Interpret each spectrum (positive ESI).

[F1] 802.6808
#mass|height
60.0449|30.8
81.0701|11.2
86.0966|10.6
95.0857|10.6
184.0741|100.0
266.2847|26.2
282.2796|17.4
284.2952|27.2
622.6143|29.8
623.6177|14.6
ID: Fragments with one fitting formula: 95.0857 C7H11+, 86.0966 C5H12N+, 81.0701 C6H9+, 60.0449 C2H6NO+. No formula scored well. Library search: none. It comes off at 5.9 min.

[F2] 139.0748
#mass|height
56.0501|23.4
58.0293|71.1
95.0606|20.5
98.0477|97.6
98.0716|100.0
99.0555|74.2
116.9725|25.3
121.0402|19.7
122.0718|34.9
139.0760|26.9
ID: Ion formula probably C8H11O2+. This spectrum alone may not be enough to confirm it. Much of the strong signal is not assigned to this ion. It comes off at 5.9 min.

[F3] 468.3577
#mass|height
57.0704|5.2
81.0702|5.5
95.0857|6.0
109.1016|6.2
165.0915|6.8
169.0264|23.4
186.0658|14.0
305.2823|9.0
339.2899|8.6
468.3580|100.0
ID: Fragments with one fitting formula: 109.1016 C8H13+, 95.0857 C7H11+, 81.0702 C6H9+, 57.0704 C4H9+. No formula scored well. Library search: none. It comes off at 5.9 min.

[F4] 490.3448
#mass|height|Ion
57.0704|17.2|C4H9+
249.0680|16.7|C13H14O3P+
252.2691|26.4|C17H34N+
305.1306|36.8|C17H22O3P+
361.1933|100.0|C21H30O3P+
362.1969|23.6|
363.1728|19.0|
417.2560|48.6|C25H38O3P+ loss of C4H11N
418.2592|15.8|
473.3185|27.3|C29H46O3P+ loss of NH3
ID: Ion formula probably C29H49NO3P+. Likely class: Benzene and substituted derivatives. This scan alone may not settle the call. Confidence 0.77. It comes off at 6.0 min.

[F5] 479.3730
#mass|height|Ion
57.0704|38.7|C4H9+
69.0703|36.8|C5H9+
71.0859|36.0|C5H11+
83.0858|28.9|C6H11+
89.0599|35.8|
95.0857|35.1|C7H11+
164.0836|35.7|C10H12O2+•
165.0915|100.0|C10H13O2+
428.3655|90.0|
429.3683|33.8|
ID: Ion formula probably C29H51O5+. This ion alone may not settle the call. Confidence 0.83. It comes off at 5.9 min.

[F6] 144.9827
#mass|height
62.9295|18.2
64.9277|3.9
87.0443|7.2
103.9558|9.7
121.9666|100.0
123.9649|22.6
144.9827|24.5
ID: Likely inorganic or metal-containing ion. Confidence 0.80. It comes off at 6.0 min.

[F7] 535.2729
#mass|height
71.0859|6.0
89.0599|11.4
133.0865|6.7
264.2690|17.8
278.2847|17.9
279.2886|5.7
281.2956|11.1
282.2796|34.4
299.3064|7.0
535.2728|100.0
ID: Fragments with one fitting formula: 133.0865 C6H13O3+, 89.0599 C4H9O2+, 71.0859 C5H11+. Commonly read as 133.0865 (polyethylene glycol unit), 89.0599 (polyethylene glycol unit), though other structures fit. No formula scored well. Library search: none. It comes off at 5.9 min.

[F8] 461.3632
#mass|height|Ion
57.0704|35.3|C4H9+
69.0703|69.9|C5H9+
81.0701|67.0|C6H9+
83.0858|56.1|C6H11+
95.0857|71.3|C7H11+
97.1014|45.0|C7H13+
109.1015|50.6|C8H13+
123.1172|32.5|C9H15+
139.0760|48.5|C8H11O2+
165.0914|100.0|C10H13O2+
ID: The ion is C29H49O4+. This scan alone may not settle the call. Confidence 0.97. It comes off at 6.0 min.

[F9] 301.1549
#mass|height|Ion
109.1015|5.5|C8H13+
133.1017|6.6|C10H13+
173.1329|5.2|C13H17+
180.1025|16.6|C10H14NO2+
242.1420|4.7|C15H18N2O+•
255.2112|8.5|
257.1287|11.1|C15H17N2O2+ loss of C2H4O
259.1439|4.5|C15H19N2O2+ loss of C2H2O
273.1602|20.7|C16H21N2O2+ loss of CO
301.1552|100.0|precursor
ID: The ion is C17H21N2O3+. This scan alone may not settle the call. Confidence 0.95. It comes off at 6.0 min.

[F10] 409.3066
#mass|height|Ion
81.0702|13.5|C6H9+
95.0857|18.6|C7H11+
109.1015|15.4|C8H13+
155.0107|46.9|
305.2592|29.4|C19H33N2O+
337.2855|100.0|C20H37N2O2+ loss of C3H4O2
338.2889|22.2|
347.2700|11.4|C21H35N2O2+ loss of C2H6O2
379.2961|45.1|C22H39N2O3+ loss of CH2O
380.2997|13.6|
ID: Ion formula probably C23H41N2O4+. Confidence 0.78. It comes off at 6.1 min.

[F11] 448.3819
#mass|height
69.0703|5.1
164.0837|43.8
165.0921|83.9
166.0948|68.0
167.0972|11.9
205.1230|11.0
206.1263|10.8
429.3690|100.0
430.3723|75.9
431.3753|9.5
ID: Mass differences fit H2O to 430.3723. Fragments with one fitting formula: 165.0921 C10H13O2+, 69.0703 C5H9+. No formula scored well. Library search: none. It comes off at 5.9 min.

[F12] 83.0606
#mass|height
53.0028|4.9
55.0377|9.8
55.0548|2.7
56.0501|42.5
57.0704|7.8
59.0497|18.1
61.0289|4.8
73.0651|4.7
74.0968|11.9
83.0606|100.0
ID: Likely formula C4H6N2 ([M+H]+, ion C4H7N2+). It comes off at 6.0 min.

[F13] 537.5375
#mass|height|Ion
104.1072|5.5|C5H14NO+
184.0741|6.7|
252.2691|3.9|
264.2691|41.1|C18H34N+
265.2725|5.4|
281.2956|29.2|C18H37N2+
282.2797|100.0|C18H36NO+
283.2831|19.2|
299.3062|21.8|C18H39N2O+
300.3095|4.4|
ID: Ion formula probably C34H69N2O2+. Confidence 0.63. It comes off at 6.0 min.
Candidates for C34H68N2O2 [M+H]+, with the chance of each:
  N-[2-(hexadecanoylamino)ethyl]hexadecanamide, CCCCCCCCCCCCCCCC(=O)NCCNC(=O)CCCCCCCCCCCCCCC 25%
  N-(2-aminoethyl)-N-hexadecanoylhexadecanamide, CCCCCCCCCCCCCCCC(=O)N(CCN)C(=O)CCCCCCCCCCCCCCC 4%
  not listed 71%

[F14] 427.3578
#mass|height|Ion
69.0703|18.4|C5H9+
83.0858|8.0|C6H11+
85.0286|6.4|C4H5O2+
95.0857|5.6|C7H11+
149.0965|5.8|C10H13O+
164.0836|9.4|
165.0915|100.0|C10H13O2+
166.0947|9.4|
191.1074|5.9|C12H15O2+
205.1230|10.5|C13H17O2+
ID: Likely formula C29H46O2 ([M+H]+, ion C29H47O2+). Likely class: Prenol lipids. Confidence 0.84. It comes off at 5.9 min.
Candidates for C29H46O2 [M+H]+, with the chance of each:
  CC(C)=CCCC(C)=CCCC(C)CCCC1(C)CCc2c(C)c(O)c(C)c(C)c2O1 49%
  not listed 51%

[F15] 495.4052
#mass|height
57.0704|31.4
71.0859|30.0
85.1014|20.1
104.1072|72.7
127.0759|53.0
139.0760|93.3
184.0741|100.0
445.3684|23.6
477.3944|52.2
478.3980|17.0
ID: Mass differences fit H2O to 477.3944. Fragments with one fitting formula: 139.0760 C8H11O2+, 127.0759 C7H11O2+, 104.1072 C5H14NO+, 85.1014 C6H13+, 71.0859 C5H11+, 57.0704 C4H9+. Commonly read as 104.1072 (choline), though other structures fit. No formula scored well. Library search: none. It comes off at 6.0 min.

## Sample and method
Source: Mus musculus
Instrument: Q-Exactive
Sample: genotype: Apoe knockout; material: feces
Dataset: ApoEKO IHC mousegut
